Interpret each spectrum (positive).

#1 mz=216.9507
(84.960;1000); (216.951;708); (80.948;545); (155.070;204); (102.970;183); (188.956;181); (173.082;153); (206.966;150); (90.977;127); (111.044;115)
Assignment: Reads as inorganic or metal-containing ion. Confidence 0.80.

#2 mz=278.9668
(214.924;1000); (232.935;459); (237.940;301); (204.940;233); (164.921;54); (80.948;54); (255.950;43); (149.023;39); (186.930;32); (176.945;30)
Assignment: Reads as inorganic or metal-containing ion. Confidence 0.65.

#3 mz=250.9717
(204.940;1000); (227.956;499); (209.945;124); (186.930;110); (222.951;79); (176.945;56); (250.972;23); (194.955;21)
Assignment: Reads as inorganic or metal-containing ion. Confidence 0.65.

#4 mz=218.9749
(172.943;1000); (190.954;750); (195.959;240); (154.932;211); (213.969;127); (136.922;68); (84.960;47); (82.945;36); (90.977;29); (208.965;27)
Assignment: Reads as inorganic or metal-containing ion. Confidence 0.80.

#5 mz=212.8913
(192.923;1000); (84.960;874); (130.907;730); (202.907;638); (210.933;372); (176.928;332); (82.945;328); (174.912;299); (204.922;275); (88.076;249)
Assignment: Reads as inorganic or metal-containing ion. Confidence 0.80.

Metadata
MS platform: Q Exactive
Study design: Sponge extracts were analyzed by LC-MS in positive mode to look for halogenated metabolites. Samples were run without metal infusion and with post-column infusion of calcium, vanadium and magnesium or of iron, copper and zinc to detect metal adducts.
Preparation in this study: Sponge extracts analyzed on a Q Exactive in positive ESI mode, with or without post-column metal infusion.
Method: positive mode, V/Ca/Mg infusion
Material: sponge extract
Dataset: 06102022 QE pos-mode
Tags: sponge, metal, halogen
Repository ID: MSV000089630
